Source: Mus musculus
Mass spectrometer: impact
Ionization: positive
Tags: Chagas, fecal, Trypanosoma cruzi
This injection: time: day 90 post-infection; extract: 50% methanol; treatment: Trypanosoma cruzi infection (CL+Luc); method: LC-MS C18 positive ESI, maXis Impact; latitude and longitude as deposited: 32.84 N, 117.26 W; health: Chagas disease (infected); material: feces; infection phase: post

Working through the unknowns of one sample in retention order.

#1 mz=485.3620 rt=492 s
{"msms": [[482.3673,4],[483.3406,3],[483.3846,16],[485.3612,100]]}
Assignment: The ion is C29H50NaO4+. Another ion of the same compound would help confirm this.

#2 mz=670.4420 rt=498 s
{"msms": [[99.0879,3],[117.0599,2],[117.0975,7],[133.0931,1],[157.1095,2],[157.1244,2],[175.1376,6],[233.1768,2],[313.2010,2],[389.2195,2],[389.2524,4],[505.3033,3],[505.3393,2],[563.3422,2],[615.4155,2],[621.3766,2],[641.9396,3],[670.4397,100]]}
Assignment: Fragments with one fitting formula: 157.1244 C9H17O2+.

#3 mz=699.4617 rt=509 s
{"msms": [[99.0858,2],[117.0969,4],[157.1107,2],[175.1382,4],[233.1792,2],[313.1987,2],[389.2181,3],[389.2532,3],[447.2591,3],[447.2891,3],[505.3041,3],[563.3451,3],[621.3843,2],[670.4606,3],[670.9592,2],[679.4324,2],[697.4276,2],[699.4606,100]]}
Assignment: No confident match or formula.

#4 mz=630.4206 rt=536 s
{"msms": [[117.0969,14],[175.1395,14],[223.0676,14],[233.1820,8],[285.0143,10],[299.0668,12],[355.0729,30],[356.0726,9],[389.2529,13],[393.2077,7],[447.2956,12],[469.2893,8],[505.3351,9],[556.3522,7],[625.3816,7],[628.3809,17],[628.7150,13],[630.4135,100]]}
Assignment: Reads as siloxane background ion. A better scan would help confirm this. Estimated probability 0.93.

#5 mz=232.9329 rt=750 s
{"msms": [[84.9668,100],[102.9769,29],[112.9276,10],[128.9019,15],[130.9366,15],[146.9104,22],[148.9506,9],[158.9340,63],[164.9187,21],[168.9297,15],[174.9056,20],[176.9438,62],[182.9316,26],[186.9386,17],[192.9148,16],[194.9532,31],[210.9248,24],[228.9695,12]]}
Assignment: Reads as inorganic or metal-containing ion. Estimated probability 0.80.
